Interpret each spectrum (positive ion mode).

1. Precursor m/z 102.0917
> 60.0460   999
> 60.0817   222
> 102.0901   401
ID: Ion formula probably C5H12NO+. tR 5 s.

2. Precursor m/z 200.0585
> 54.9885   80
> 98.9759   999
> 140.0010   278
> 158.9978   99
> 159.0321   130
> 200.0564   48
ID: Reads as calcium adduct ion (CaC7H14NO3+). Estimated probability 0.58. tR 5 s.

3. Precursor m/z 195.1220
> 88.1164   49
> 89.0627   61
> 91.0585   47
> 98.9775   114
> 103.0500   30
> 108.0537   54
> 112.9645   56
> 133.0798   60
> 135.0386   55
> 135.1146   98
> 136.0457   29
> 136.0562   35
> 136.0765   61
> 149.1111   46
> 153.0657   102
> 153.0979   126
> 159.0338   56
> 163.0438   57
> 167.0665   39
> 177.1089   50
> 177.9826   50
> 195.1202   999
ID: Not annotated. tR 8 s.

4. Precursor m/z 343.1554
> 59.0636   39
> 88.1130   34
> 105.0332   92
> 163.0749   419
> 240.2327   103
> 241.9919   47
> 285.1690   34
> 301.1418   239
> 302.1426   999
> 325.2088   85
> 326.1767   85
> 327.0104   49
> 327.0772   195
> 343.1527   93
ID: Ion formula probably C20H23O5+. Some main peaks are unassigned, so the spectrum may be mixed. tR 9 s.

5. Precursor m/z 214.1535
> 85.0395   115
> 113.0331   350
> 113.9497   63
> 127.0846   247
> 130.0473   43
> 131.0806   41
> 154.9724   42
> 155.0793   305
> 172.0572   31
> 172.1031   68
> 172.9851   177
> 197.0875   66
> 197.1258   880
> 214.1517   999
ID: Losses from the precursor: NH3 to 197.1258, C3H9N to 155.0793. Fragments with one fitting formula: 85.0395 C3H5N2O+. tR 19 s.

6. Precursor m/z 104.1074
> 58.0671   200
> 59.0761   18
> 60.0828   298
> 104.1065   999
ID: The ion is C5H14NO+. This scan alone may not settle the call. tR 22 s.

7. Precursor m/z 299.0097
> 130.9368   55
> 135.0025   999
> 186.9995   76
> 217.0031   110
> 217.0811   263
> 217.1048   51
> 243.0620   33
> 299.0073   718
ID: Ranked ion formulas (unconfirmed): C7H12N2O7PS+ (50% of fragment height). tR 23 s.

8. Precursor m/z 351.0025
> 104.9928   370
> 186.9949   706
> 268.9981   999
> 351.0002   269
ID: Reads as salt cluster ion (C8H12O8Na5+). Estimated probability 0.88. tR 23 s.

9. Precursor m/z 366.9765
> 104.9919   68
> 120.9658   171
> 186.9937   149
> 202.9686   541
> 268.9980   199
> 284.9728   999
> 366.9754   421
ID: Reads as inorganic or metal-containing ion. Estimated probability 0.80. tR 23 s.

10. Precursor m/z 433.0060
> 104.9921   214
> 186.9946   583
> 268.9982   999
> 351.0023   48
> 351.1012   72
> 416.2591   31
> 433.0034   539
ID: Reads as salt cluster ion (C10H15O10Na6+). Estimated probability 0.83. tR 23 s.

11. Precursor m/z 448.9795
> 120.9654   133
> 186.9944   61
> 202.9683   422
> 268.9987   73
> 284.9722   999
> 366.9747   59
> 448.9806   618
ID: Reads as inorganic or metal-containing ion. Estimated probability 0.80. tR 23 s.

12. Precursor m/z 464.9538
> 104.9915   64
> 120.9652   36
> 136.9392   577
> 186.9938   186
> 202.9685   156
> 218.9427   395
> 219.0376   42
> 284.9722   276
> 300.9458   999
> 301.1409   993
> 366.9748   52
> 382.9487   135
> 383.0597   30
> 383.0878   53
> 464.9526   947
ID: Reads as inorganic or metal-containing ion. Estimated probability 0.80. tR 24 s.

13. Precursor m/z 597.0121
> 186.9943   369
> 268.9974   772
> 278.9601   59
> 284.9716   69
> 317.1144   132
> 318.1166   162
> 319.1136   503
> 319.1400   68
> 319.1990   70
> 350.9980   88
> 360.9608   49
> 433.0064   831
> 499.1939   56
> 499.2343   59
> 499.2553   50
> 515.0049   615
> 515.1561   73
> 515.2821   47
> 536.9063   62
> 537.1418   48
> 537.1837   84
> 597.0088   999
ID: Reads as salt cluster ion (C14H21O14Na8+). Estimated probability 0.53. tR 24 s.

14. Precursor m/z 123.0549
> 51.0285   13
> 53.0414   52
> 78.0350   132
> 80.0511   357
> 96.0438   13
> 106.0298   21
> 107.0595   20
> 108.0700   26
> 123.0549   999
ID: Ion formula probably C6H7N2O+. This scan alone may not settle the call. tR 25 s.

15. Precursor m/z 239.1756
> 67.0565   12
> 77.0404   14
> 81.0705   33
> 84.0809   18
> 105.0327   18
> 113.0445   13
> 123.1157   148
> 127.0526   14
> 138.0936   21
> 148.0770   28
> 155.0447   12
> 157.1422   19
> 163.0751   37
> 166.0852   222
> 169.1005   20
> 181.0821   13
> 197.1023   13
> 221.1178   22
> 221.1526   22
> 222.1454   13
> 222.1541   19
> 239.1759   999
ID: Ion C13H23N2O2+, likely [M+H]+ of C13H22N2O2; structure open. This scan alone may not settle the call. Estimated probability 0.92. tR 25 s.
Peak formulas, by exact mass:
  81.0705 C6H9+
  84.0809 C5H10N+
  105.0327 C7H5O+
  123.1157 C9H15+
  166.0852 C9H12NO2+
  239.1759 C13H23N2O2+ (precursor)
Candidates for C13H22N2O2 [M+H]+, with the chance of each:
  1-(2,2,6,6-tetramethylpiperidin-4-yl)pyrrolidine-2,5-dione, CC1(C)CC(N2C(=O)CCC2=O)CC(C)(C)N1 (44%)
  1-(2,2,6,6-tetramethylpiperidin-4-yl)pyrrolidine-2,4-dione, CC1(C)CC(N2CC(=O)CC2=O)CC(C)(C)N1 (11%)
  3-(2,2,6,6-tetramethylpiperidin-4-yl)pyrrolidine-2,5-dione, CC1(C)CC(C2CC(=O)NC2=O)CC(C)(C)N1 (3%)
  none of these (42%)

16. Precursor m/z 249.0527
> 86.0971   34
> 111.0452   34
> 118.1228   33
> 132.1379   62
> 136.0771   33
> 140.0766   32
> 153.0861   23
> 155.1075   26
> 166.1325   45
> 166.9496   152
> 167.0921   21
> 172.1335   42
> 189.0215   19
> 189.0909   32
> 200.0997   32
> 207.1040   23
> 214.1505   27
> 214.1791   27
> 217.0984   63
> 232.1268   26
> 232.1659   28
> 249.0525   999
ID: Fragments with one fitting formula: 86.0971 C5H12N+. tR 25 s.

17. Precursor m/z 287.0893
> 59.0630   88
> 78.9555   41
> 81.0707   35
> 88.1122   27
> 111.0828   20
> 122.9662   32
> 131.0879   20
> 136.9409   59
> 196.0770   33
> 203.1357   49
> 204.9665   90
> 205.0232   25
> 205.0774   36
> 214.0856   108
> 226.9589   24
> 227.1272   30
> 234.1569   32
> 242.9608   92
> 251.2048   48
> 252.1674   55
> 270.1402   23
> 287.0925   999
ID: Fragments with one fitting formula: 88.1122 C5H14N+, 81.0707 C6H9+. tR 26 s.

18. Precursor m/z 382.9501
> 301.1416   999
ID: Reads as inorganic or metal-containing ion. Estimated probability 0.80. tR 26 s.

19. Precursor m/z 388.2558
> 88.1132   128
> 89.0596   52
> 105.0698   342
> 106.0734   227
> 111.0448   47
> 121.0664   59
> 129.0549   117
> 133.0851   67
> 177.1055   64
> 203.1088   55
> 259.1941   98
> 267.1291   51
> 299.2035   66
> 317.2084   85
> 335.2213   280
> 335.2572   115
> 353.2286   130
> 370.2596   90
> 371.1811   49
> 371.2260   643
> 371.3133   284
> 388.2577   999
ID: Fragments with one fitting formula: 129.0549 C6H9O3+, 111.0448 C6H7O2+, 105.0698 C8H9+, 89.0596 C4H9O2+. tR 27 s.

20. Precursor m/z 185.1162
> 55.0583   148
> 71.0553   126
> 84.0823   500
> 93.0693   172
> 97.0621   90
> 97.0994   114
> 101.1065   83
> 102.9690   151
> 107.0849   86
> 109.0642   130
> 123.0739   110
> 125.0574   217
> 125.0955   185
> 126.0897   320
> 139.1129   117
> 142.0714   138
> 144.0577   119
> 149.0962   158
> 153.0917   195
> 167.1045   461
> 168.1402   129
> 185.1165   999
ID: Losses from the precursor: H2O to 167.1045, C2H4O2 to 125.0955. Fragments with one fitting formula: 153.0917 C9H13O2+, 107.0849 C8H11+, 93.0693 C7H9+. tR 27 s.

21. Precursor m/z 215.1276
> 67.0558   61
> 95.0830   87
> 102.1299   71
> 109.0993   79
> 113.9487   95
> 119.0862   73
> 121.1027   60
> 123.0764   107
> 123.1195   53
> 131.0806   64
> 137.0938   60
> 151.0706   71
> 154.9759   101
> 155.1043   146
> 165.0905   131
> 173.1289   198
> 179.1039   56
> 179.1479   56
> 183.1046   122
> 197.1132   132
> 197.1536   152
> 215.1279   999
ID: Ion formula probably C11H19O4+. tR 28 s.

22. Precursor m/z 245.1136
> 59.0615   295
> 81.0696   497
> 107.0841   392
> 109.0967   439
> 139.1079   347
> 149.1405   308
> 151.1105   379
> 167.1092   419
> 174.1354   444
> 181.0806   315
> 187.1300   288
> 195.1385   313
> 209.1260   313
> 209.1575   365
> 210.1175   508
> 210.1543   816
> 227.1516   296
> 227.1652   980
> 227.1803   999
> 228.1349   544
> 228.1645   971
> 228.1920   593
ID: Fragments with one fitting formula: 81.0696 C6H9+. tR 28 s.

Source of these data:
Source: Mus musculus
Method: QTOF positive mode
Genotype: wild type
Material: macrophages
Treatment: palmitate + oleate
Title: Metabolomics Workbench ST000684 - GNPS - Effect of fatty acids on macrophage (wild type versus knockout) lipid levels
